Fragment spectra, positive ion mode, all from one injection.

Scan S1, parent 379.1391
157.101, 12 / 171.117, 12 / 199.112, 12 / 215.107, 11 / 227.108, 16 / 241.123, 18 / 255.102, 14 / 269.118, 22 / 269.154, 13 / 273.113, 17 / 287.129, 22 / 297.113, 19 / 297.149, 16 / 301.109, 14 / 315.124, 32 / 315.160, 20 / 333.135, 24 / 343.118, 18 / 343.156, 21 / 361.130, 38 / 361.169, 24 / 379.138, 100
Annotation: Composition C19H23O8+; not identified further. Elutes at 4.8 min.
Peaks:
379.138: C19H23O8+ (precursor)
343.118: C19H19O6+ (2 H2O lost)
333.135: C18H21O6+ (CH2O2 lost)
315.124: C18H19O5+ (CH2O2 + H2O lost)
297.113: C18H17O4+ (CH6O4 lost)
287.129: C17H19O4+ (C2H4O4 lost)
273.113: C16H17O4+ (C3H6O4 lost)
269.118: C17H17O3+ (C2H6O5 lost)
255.102: C16H15O3+ (C3H8O5 lost)
241.123: C16H17O2+ (C3H6O6 lost)
215.107: C14H15O2+ (C5H8O6 lost)
199.112: C14H15O+ (C5H8O7 lost)
171.117: C13H15+
157.101: C12H13+

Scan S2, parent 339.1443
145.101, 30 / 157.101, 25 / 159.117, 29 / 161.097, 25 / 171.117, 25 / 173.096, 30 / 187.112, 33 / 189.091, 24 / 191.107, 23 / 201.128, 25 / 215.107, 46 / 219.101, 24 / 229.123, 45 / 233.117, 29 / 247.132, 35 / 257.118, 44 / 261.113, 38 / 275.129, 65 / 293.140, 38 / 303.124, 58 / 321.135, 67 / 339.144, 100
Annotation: Ion C17H23O7+, likely [M+H]+ of C17H22O7; structure open. Elutes at 4.8 min.
Peaks:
339.144: C17H23O7+ (precursor)
303.124: C17H19O5+ (2 H2O lost)
293.140: C16H21O5+ (CH2O2 lost)
275.129: C16H19O4+ (CH2O2 + H2O lost)
261.113: C15H17O4+ (C2H6O3 lost)
257.118: C16H17O3+ (CH6O4 lost)
247.132: C15H19O3+ (C2H4O4 lost)
233.117: C14H17O3+ (C3H6O4 lost)
229.123: C15H17O2+ (C2H6O5 lost)
219.101: C13H15O3+ (C4H8O4 lost)
215.107: C14H15O2+ (C3H8O5 lost)
201.128: C14H17O+ (C3H6O6 lost)
191.107: C12H15O2+ (C5H8O5 lost)
189.091: C12H13O2+ (C5H10O5 lost)
187.112: C13H15O+ (C4H8O6 lost)
173.096: C12H13O+ (C5H10O6 lost)
171.117: C13H15+ (C4H8O7 lost)
161.097: C11H13O+ (C6H10O6 lost)
159.117: C12H15+ (C5H8O7 lost)
157.101: C12H13+ (C5H10O7 lost)
145.101: C11H13+ (C6H10O7 lost)

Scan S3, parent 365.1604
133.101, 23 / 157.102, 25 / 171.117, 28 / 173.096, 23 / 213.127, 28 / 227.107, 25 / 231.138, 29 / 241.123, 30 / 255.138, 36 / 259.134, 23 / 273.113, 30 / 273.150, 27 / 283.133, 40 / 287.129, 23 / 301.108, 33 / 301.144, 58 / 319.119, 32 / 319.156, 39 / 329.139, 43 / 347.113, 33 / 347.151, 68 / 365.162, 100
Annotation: Ion C19H25O7+, likely [M+H]+ of C19H24O7; structure open. Elutes at 4.9 min.
Peaks:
365.162: C19H25O7+ (precursor)
329.139: C19H21O5+ (2 H2O lost)
319.119: C17H19O6+ (C2H6O lost)
301.144: C18H21O4+ (CH2O2 + H2O lost)
301.108: C17H17O5+ (C2H8O2 lost)
283.133: C18H19O3+ (CH6O4 lost)
273.150: C17H21O3+ (C2H4O4 lost)
259.134: C16H19O3+ (C3H6O4 lost)
255.138: C17H19O2+ (C2H6O5 lost)
241.123: C16H17O2+ (C3H8O5 lost)
231.138: C15H19O2+ (C4H6O5 lost)
227.107: C15H15O2+ (C4H10O5 lost)
213.127: C15H17O+ (C4H8O6 lost)
173.096: C12H13O+ (C7H12O6 lost)
171.117: C13H15+ (C6H10O7 lost)
157.102: C12H13+
133.101: C10H13+

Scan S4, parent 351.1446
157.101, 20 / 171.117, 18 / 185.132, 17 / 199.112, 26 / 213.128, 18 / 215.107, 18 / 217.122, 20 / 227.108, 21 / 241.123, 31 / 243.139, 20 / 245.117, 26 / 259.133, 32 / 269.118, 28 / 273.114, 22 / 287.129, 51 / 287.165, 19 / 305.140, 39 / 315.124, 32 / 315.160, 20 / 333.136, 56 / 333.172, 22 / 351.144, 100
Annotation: Ion C18H23O7+, likely [M+H]+ of C18H22O7; structure open. Elutes at 5.0 min.
Peaks:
351.144: C18H23O7+ (precursor)
315.124: C18H19O5+ (2 H2O lost)
305.140: C17H21O5+ (CH2O2 lost)
287.129: C17H19O4+ (CH2O2 + H2O lost)
269.118: C17H17O3+ (CH6O4 lost)
259.133: C16H19O3+ (C2H4O4 lost)
245.117: C15H17O3+ (C3H6O4 lost)
243.139: C16H19O2+ (C2H4O5 lost)
241.123: C16H17O2+ (C2H6O5 lost)
227.108: C15H15O2+ (C3H8O5 lost)
217.122: C14H17O2+ (C4H6O5 lost)
215.107: C14H15O2+ (C4H8O5 lost)
213.128: C15H17O+ (C3H6O6 lost)
199.112: C14H15O+ (C4H8O6 lost)
185.132: C14H17+ (C4H6O7 lost)
171.117: C13H15+ (C5H8O7 lost)
157.101: C12H13+ (C6H10O7 lost)

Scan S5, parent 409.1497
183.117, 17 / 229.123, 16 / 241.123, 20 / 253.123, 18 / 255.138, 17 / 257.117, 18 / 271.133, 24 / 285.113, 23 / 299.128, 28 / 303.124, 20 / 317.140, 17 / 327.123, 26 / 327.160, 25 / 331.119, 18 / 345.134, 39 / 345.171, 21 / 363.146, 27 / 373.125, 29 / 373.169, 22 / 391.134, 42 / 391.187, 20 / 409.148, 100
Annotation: Composition C20H25O9+; not identified further. Elutes at 5.1 min.
Peaks:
409.148: C20H25O9+ (precursor)
345.134: C19H21O6+ (CH2O2 + H2O lost)
327.123: C19H19O5+ (CH6O4 lost)
303.124: C17H19O5+ (C3H6O4 lost)
299.128: C18H19O4+ (C2H6O5 lost)
285.113: C17H17O4+ (C3H8O5 lost)
271.133: C17H19O3+ (C3H6O6 lost)
257.117: C16H17O3+ (C4H8O6 lost)
255.138: C17H19O2+ (C3H6O7 lost)
253.123: C17H17O2+ (C3H8O7 lost)
241.123: C16H17O2+ (C4H8O7 lost)
229.123: C15H17O2+ (C5H8O7 lost)
183.117: C14H15+

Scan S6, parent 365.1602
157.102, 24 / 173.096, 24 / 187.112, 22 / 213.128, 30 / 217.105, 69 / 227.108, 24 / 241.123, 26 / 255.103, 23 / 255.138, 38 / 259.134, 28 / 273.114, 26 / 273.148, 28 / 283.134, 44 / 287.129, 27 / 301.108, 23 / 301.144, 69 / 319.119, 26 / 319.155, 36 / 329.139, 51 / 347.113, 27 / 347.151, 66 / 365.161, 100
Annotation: Ion C19H25O7+, likely [M+H]+ of C19H24O7; structure open. Elutes at 5.0 min.
Peaks:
365.161: C19H25O7+ (precursor)
347.151: C19H23O6+ (H2O lost)
329.139: C19H21O5+ (2 H2O lost)
319.155: C18H23O5+ (CH2O2 lost)
319.119: C17H19O6+ (C2H6O lost)
301.144: C18H21O4+ (CH2O2 + H2O lost)
287.129: C17H19O4+ (C2H6O3 lost)
283.134: C18H19O3+ (CH6O4 lost)
273.148: C17H21O3+ (C2H4O4 lost)
259.134: C16H19O3+ (C3H6O4 lost)
255.138: C17H19O2+ (C2H6O5 lost)
241.123: C16H17O2+ (C3H8O5 lost)
227.108: C15H15O2+ (C4H10O5 lost)
213.128: C15H17O+ (C4H8O6 lost)
187.112: C13H15O+ (C6H10O6 lost)
173.096: C12H13O+ (C7H12O6 lost)
157.102: C12H13+

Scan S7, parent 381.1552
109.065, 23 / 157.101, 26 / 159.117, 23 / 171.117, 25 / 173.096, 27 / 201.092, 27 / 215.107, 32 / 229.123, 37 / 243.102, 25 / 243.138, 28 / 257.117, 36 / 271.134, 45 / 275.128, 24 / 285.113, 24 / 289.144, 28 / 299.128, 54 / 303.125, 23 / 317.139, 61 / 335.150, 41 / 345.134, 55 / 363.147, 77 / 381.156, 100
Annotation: Ion C19H25O8+, likely [M+H]+ of C19H24O8; structure open. Elutes at 4.7 min.
Peaks:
381.156: C19H25O8+ (precursor)
345.134: C19H21O6+ (2 H2O lost)
335.150: C18H23O6+ (CH2O2 lost)
317.139: C18H21O5+ (CH2O2 + H2O lost)
299.128: C18H19O4+ (CH6O4 lost)
289.144: C17H21O4+ (C2H4O4 lost)
285.113: C17H17O4+ (C2H8O4 lost)
275.128: C16H19O4+ (C3H6O4 lost)
271.134: C17H19O3+ (C2H6O5 lost)
257.117: C16H17O3+ (C3H8O5 lost)
243.138: C16H19O2+ (C3H6O6 lost)
243.102: C15H15O3+ (C4H10O5 lost)
229.123: C15H17O2+ (C4H8O6 lost)
215.107: C14H15O2+ (C5H10O6 lost)
201.092: C13H13O2+ (C6H12O6 lost)
173.096: C12H13O+
171.117: C13H15+
159.117: C12H15+
157.101: C12H13+
109.065: C7H9O+

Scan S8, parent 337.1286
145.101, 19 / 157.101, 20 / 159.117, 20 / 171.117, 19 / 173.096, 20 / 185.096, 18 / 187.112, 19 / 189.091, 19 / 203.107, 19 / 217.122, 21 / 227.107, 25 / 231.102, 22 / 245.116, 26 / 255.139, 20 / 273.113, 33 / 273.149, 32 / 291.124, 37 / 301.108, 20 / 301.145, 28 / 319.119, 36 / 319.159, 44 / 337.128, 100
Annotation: Ion formula probably C17H21O7+. Elutes at 4.8 min.
Peaks:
337.128: C17H21O7+ (precursor)
301.108: C17H17O5+ (2 H2O lost)
291.124: C16H19O5+ (CH2O2 lost)
273.113: C16H17O4+ (CH2O2 + H2O lost)
231.102: C14H15O3+ (C3H6O4 lost)
227.107: C15H15O2+ (C2H6O5 lost)
217.122: C14H17O2+ (C3H4O5 lost)
203.107: C13H15O2+ (C4H6O5 lost)
189.091: C12H13O2+ (C5H8O5 lost)
187.112: C13H15O+ (C4H6O6 lost)
185.096: C13H13O+ (C4H8O6 lost)
173.096: C12H13O+ (C5H8O6 lost)
171.117: C13H15+ (C4H6O7 lost)
159.117: C12H15+ (C5H6O7 lost)
157.101: C12H13+ (C5H8O7 lost)
145.101: C11H13+ (C6H8O7 lost)

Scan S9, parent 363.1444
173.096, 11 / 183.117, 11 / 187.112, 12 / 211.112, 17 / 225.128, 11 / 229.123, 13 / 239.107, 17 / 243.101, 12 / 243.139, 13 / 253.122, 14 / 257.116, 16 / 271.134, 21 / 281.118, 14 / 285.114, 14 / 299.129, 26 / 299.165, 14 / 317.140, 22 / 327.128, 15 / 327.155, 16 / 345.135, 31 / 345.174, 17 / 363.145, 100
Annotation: Ion C19H23O7+, likely [M+H]+ of C19H22O7; structure open. Elutes at 4.9 min.
Peaks:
363.145: C19H23O7+ (precursor)
317.140: C18H21O5+ (CH2O2 lost)
299.129: C18H19O4+ (CH2O2 + H2O lost)
281.118: C18H17O3+ (CH6O4 lost)
271.134: C17H19O3+ (C2H4O4 lost)
253.122: C17H17O2+ (C2H6O5 lost)
243.101: C15H15O3+ (C4H8O4 lost)
239.107: C16H15O2+ (C3H8O5 lost)
229.123: C15H17O2+ (C4H6O5 lost)
225.128: C16H17O+ (C3H6O6 lost)
211.112: C15H15O+ (C4H8O6 lost)
187.112: C13H15O+ (C6H8O6 lost)
183.117: C14H15+ (C5H8O7 lost)
173.096: C12H13O+ (C7H10O6 lost)

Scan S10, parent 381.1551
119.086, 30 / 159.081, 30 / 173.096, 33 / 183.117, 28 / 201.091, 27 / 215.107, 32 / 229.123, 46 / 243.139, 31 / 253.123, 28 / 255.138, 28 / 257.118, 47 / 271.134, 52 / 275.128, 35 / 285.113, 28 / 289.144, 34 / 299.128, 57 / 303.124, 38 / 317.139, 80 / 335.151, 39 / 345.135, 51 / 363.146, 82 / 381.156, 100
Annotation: Ion C19H25O8+, likely [M+H]+ of C19H24O8; structure open. Elutes at 4.9 min.
Peaks:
381.156: C19H25O8+ (precursor)
345.135: C19H21O6+ (2 H2O lost)
317.139: C18H21O5+ (CH2O2 + H2O lost)
303.124: C17H19O5+ (C2H6O3 lost)
299.128: C18H19O4+ (CH6O4 lost)
289.144: C17H21O4+ (C2H4O4 lost)
285.113: C17H17O4+ (C2H8O4 lost)
275.128: C16H19O4+ (C3H6O4 lost)
271.134: C17H19O3+ (C2H6O5 lost)
257.118: C16H17O3+ (C3H8O5 lost)
255.138: C17H19O2+ (C2H6O6 lost)
253.123: C17H17O2+ (C2H8O6 lost)
243.139: C16H19O2+ (C3H6O6 lost)
229.123: C15H17O2+ (C4H8O6 lost)
215.107: C14H15O2+ (C5H10O6 lost)
201.091: C13H13O2+ (C6H12O6 lost)
183.117: C14H15+ (C5H10O8 lost)
173.096: C12H13O+
159.081: C11H11O+
119.086: C9H11+

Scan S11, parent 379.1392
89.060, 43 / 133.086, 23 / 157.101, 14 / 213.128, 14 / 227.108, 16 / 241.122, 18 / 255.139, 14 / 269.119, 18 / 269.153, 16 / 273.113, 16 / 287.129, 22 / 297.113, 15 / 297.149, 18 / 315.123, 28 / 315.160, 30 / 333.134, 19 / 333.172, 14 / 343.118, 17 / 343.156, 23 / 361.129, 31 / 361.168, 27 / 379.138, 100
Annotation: Ion C19H23O8+, likely [M+H]+ of C19H22O8; structure open. Elutes at 5.1 min.
Peaks:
379.138: C19H23O8+ (precursor)
361.129: C19H21O7+ (H2O lost)
343.118: C19H19O6+ (2 H2O lost)
333.134: C18H21O6+ (CH2O2 lost)
315.123: C18H19O5+ (CH2O2 + H2O lost)
297.113: C18H17O4+ (CH6O4 lost)
287.129: C17H19O4+ (C2H4O4 lost)
273.113: C16H17O4+ (C3H6O4 lost)
255.139: C17H19O2+ (C2H4O6 lost)
241.122: C16H17O2+ (C3H6O6 lost)
227.108: C15H15O2+ (C4H8O6 lost)
213.128: C15H17O+ (C4H6O7 lost)
157.101: C12H13+
133.086: C6H13O3+
89.060: C4H9O2+

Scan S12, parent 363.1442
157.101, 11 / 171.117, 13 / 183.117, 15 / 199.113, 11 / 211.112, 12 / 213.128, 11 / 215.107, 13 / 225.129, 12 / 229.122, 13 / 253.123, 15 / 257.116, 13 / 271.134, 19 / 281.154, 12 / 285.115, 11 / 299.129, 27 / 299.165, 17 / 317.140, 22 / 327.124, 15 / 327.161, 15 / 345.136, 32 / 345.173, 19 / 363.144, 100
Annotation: Ion C19H23O7+, likely [M+H]+ of C19H22O7; structure open. Elutes at 5.1 min.
Peaks:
363.144: C19H23O7+ (precursor)
327.124: C19H19O5+ (2 H2O lost)
317.140: C18H21O5+ (CH2O2 lost)
299.129: C18H19O4+ (CH2O2 + H2O lost)
271.134: C17H19O3+ (C2H4O4 lost)
253.123: C17H17O2+ (C2H6O5 lost)
229.122: C15H17O2+ (C4H6O5 lost)
225.129: C16H17O+ (C3H6O6 lost)
215.107: C14H15O2+ (C5H8O5 lost)
213.128: C15H17O+ (C4H6O6 lost)
211.112: C15H15O+ (C4H8O6 lost)
199.113: C14H15O+ (C5H8O6 lost)
183.117: C14H15+ (C5H8O7 lost)
171.117: C13H15+ (C6H8O7 lost)
157.101: C12H13+

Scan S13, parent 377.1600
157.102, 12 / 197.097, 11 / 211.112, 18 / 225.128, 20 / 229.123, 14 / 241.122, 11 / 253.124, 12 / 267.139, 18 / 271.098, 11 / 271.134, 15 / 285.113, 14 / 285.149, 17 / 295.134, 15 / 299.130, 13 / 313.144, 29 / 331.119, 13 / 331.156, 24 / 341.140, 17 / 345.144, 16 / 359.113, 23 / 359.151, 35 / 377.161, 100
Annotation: Ion C20H25O7+, likely [M+H]+ of C20H24O7; structure open. Elutes at 5.0 min.
Possible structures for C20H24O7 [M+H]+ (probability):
7% Ailanthone, C=C1C(O)C2(O)OCC34C(CC5C(C)=CC(=O)C(O)C5(C)C23)OC(=O)CC14
5% CC1C(=O)OC2CC34C5CC(C(C)(C)C)C36CC(=O)OC6OC4(C(=O)O5)C21
5% Shinjudilactone, CC1=CC(=O)C(O)C2(C)C1CC1OC(=O)CC3C(C)C4(O)C(=O)OCC13C42
83% other
Peaks:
377.161: C20H25O7+ (precursor)
341.140: C20H21O5+ (2 H2O lost)
331.119: C18H19O6+ (C2H6O lost)
313.144: C19H21O4+ (CH2O2 + H2O lost)
295.134: C19H19O3+ (CH6O4 lost)
285.149: C18H21O3+ (C2H4O4 lost)
285.113: C17H17O4+ (C3H8O3 lost)
271.134: C17H19O3+ (C3H6O4 lost)
267.139: C18H19O2+ (C2H6O5 lost)
241.122: C16H17O2+ (C4H8O5 lost)
229.123: C15H17O2+ (C5H8O5 lost)
225.128: C16H17O+ (C4H8O6 lost)
211.112: C15H15O+ (C5H10O6 lost)
157.102: C12H13+

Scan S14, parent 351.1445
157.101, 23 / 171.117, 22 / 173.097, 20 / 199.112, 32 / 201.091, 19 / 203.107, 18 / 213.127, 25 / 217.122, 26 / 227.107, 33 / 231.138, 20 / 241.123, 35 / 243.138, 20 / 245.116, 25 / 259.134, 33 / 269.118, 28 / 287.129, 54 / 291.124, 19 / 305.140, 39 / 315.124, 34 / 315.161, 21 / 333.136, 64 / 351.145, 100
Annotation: Ion C18H23O7+, likely [M+H]+ of C18H22O7; structure open. Elutes at 4.8 min.
Peaks:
351.145: C18H23O7+ (precursor)
315.124: C18H19O5+ (2 H2O lost)
291.124: C16H19O5+ (C2H4O2 lost)
269.118: C17H17O3+ (CH6O4 lost)
259.134: C16H19O3+ (C2H4O4 lost)
245.116: C15H17O3+ (C3H6O4 lost)
243.138: C16H19O2+ (C2H4O5 lost)
241.123: C16H17O2+ (C2H6O5 lost)
231.138: C15H19O2+ (C3H4O5 lost)
227.107: C15H15O2+ (C3H8O5 lost)
217.122: C14H17O2+ (C4H6O5 lost)
213.127: C15H17O+ (C3H6O6 lost)
203.107: C13H15O2+ (C5H8O5 lost)
201.091: C13H13O2+ (C5H10O5 lost)
199.112: C14H15O+ (C4H8O6 lost)
173.097: C12H13O+ (C6H10O6 lost)
171.117: C13H15+ (C5H8O7 lost)
157.101: C12H13+ (C6H10O7 lost)

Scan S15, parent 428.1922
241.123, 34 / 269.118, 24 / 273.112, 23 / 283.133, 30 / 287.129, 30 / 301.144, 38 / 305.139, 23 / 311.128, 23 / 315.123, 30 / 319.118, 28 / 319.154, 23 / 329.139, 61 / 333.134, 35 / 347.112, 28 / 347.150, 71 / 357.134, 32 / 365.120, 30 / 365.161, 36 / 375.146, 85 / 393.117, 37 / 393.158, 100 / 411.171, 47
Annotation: Ion C20H30NO9+, likely [M+NH4]+ of C20H26O9; structure open. Elutes at 4.9 min.
Peaks:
357.134: C20H21O6+ (H9NO3 lost)
347.150: C19H23O6+ (CH7NO3 lost)
347.112: C18H19O7+ (C2H11NO2 lost)
333.134: C18H21O6+ (C2H9NO3 lost)
329.139: C19H21O5+ (CH9NO4 lost)
319.154: C18H23O5+ (C2H7NO4 lost)
319.118: C17H19O6+ (C3H11NO3 lost)
315.123: C18H19O5+ (C2H11NO4 lost)
311.128: C19H19O4+ (CH11NO5 lost)
305.139: C17H21O5+ (C3H9NO4 lost)
301.144: C18H21O4+ (C2H9NO5 lost)
287.129: C17H19O4+ (C3H11NO5 lost)
283.133: C18H19O3+ (C2H11NO6 lost)
269.118: C17H17O3+ (C3H13NO6 lost)

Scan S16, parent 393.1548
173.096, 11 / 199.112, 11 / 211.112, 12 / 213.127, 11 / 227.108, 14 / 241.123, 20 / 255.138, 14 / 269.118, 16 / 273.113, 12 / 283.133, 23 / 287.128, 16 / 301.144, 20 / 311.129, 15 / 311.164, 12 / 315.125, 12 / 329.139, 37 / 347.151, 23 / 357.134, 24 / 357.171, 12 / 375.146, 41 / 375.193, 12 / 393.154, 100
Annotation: Composition C20H25O8+; not identified further. Elutes at 5.0 min.
Peaks:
393.154: C20H25O8+ (precursor)
357.134: C20H21O6+ (2 H2O lost)
347.151: C19H23O6+ (CH2O2 lost)
329.139: C19H21O5+ (CH2O2 + H2O lost)
311.129: C19H19O4+ (CH6O4 lost)
301.144: C18H21O4+ (C2H4O4 lost)
287.128: C17H19O4+ (C3H6O4 lost)
283.133: C18H19O3+ (C2H6O5 lost)
273.113: C16H17O4+ (C4H8O4 lost)
269.118: C17H17O3+ (C3H8O5 lost)
255.138: C17H19O2+ (C3H6O6 lost)
241.123: C16H17O2+ (C4H8O6 lost)
227.108: C15H15O2+ (C5H10O6 lost)
213.127: C15H17O+ (C5H8O7 lost)
211.112: C15H15O+ (C5H10O7 lost)
199.112: C14H15O+ (C6H10O7 lost)
173.096: C12H13O+

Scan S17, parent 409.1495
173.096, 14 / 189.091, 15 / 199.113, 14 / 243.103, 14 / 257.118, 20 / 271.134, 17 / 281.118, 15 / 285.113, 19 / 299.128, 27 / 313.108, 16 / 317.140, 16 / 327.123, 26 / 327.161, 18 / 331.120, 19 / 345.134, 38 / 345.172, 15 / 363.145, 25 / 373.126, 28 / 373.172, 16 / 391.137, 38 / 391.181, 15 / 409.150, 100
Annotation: Composition C20H25O9+; not identified further. Elutes at 4.8 min.
Peaks:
409.150: C20H25O9+ (precursor)
363.145: C19H23O7+ (CH2O2 lost)
345.134: C19H21O6+ (CH2O2 + H2O lost)
327.123: C19H19O5+ (CH6O4 lost)
317.140: C18H21O5+ (C2H4O4 lost)
313.108: C18H17O5+ (C2H8O4 lost)
299.128: C18H19O4+ (C2H6O5 lost)
285.113: C17H17O4+ (C3H8O5 lost)
281.118: C18H17O3+ (C2H8O6 lost)
271.134: C17H19O3+ (C3H6O6 lost)
257.118: C16H17O3+ (C4H8O6 lost)
243.103: C15H15O3+ (C5H10O6 lost)
199.113: C14H15O+
189.091: C12H13O2+
173.096: C12H13O+

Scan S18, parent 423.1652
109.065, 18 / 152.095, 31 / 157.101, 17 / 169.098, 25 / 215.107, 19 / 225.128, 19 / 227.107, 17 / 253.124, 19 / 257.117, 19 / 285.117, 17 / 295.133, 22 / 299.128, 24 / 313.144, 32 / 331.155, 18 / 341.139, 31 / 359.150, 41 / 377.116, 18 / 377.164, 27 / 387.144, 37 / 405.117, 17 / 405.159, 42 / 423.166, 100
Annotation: Ion C21H27O9+, likely [M+H]+ of C21H26O9; structure open. Elutes at 4.9 min.
Peaks:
423.166: C21H27O9+ (precursor)
387.144: C21H23O7+ (2 H2O lost)
359.150: C20H23O6+ (CH2O2 + H2O lost)
341.139: C20H21O5+ (CH6O4 lost)
331.155: C19H23O5+ (C2H4O4 lost)
313.144: C19H21O4+ (C2H6O5 lost)
299.128: C18H19O4+ (C3H8O5 lost)
295.133: C19H19O3+ (C2H8O6 lost)
257.117: C16H17O3+ (C5H10O6 lost)
253.124: C17H17O2+ (C4H10O7 lost)
227.107: C15H15O2+ (C6H12O7 lost)
225.128: C16H17O+ (C5H10O8 lost)
215.107: C14H15O2+
157.101: C12H13+
109.065: C7H9O+

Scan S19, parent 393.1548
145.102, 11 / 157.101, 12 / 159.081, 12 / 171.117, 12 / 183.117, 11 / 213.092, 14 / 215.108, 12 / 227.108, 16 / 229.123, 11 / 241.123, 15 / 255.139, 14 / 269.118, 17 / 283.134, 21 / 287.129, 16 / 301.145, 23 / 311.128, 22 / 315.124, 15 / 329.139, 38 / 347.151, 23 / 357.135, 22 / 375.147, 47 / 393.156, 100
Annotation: Composition C20H25O8+; not identified further. Elutes at 4.8 min.
Peaks:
393.156: C20H25O8+ (precursor)
357.135: C20H21O6+ (2 H2O lost)
329.139: C19H21O5+ (CH2O2 + H2O lost)
315.124: C18H19O5+ (C2H6O3 lost)
311.128: C19H19O4+ (CH6O4 lost)
301.145: C18H21O4+ (C2H4O4 lost)
287.129: C17H19O4+ (C3H6O4 lost)
283.134: C18H19O3+ (C2H6O5 lost)
269.118: C17H17O3+ (C3H8O5 lost)
255.139: C17H19O2+ (C3H6O6 lost)
241.123: C16H17O2+ (C4H8O6 lost)
229.123: C15H17O2+ (C5H8O6 lost)
227.108: C15H15O2+ (C5H10O6 lost)
215.108: C14H15O2+ (C6H10O6 lost)
213.092: C14H13O2+ (C6H12O6 lost)
183.117: C14H15+
171.117: C13H15+
159.081: C11H11O+
157.101: C12H13+
145.102: C11H13+

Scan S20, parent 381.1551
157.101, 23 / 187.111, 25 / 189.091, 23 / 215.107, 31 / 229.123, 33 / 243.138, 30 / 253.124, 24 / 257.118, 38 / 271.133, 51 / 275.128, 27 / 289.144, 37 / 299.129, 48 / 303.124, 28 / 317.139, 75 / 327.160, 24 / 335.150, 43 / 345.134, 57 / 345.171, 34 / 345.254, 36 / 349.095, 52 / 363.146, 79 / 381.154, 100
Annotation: Ion C19H25O8+, likely [M+H]+ of C19H24O8; structure open. Elutes at 5.1 min.
Peaks:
381.154: C19H25O8+ (precursor)
345.134: C19H21O6+ (2 H2O lost)
335.150: C18H23O6+ (CH2O2 lost)
317.139: C18H21O5+ (CH2O2 + H2O lost)
303.124: C17H19O5+ (C2H6O3 lost)
299.129: C18H19O4+ (CH6O4 lost)
289.144: C17H21O4+ (C2H4O4 lost)
275.128: C16H19O4+ (C3H6O4 lost)
271.133: C17H19O3+ (C2H6O5 lost)
257.118: C16H17O3+ (C3H8O5 lost)
243.138: C16H19O2+ (C3H6O6 lost)
229.123: C15H17O2+ (C4H8O6 lost)
215.107: C14H15O2+ (C5H10O6 lost)
189.091: C12H13O2+ (C7H12O6 lost)
187.111: C13H15O+ (C6H10O7 lost)
157.101: C12H13+

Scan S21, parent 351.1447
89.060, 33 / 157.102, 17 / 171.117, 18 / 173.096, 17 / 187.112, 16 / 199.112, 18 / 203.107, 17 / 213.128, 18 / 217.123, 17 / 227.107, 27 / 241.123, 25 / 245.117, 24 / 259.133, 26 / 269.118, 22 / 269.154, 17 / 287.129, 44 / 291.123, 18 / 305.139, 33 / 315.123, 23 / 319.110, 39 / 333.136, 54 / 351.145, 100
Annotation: Ion C18H23O7+, likely [M+H]+ of C18H22O7; structure open. Elutes at 4.9 min.
Peaks:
351.145: C18H23O7+ (precursor)
315.123: C18H19O5+ (2 H2O lost)
305.139: C17H21O5+ (CH2O2 lost)
291.123: C16H19O5+ (C2H4O2 lost)
287.129: C17H19O4+ (CH2O2 + H2O lost)
269.118: C17H17O3+ (CH6O4 lost)
259.133: C16H19O3+ (C2H4O4 lost)
245.117: C15H17O3+ (C3H6O4 lost)
241.123: C16H17O2+ (C2H6O5 lost)
227.107: C15H15O2+ (C3H8O5 lost)
217.123: C14H17O2+ (C4H6O5 lost)
213.128: C15H17O+ (C3H6O6 lost)
203.107: C13H15O2+ (C5H8O5 lost)
199.112: C14H15O+ (C4H8O6 lost)
187.112: C13H15O+ (C5H8O6 lost)
173.096: C12H13O+ (C6H10O6 lost)
171.117: C13H15+ (C5H8O7 lost)
157.102: C12H13+ (C6H10O7 lost)
89.060: C4H9O2+

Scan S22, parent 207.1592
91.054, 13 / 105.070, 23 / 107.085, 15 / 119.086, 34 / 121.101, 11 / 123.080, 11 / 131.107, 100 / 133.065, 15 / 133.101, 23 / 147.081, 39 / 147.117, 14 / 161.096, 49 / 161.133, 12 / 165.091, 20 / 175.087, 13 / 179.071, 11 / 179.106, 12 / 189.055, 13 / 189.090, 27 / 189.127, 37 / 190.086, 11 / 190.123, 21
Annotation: Ion C10H23O4+, likely [M+H]+ of C10H22O4; structure open. Elutes at 4.7 min.

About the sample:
Source given for the study: environmental samples
Acquired on: Q Exactive
Preparation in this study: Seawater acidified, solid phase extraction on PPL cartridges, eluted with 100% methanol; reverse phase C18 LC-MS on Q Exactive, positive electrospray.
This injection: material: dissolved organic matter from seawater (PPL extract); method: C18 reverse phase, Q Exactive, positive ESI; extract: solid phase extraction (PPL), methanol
Title: Lab ETNP 2017 and 2018
Keywords: DOM, marine metabolomes
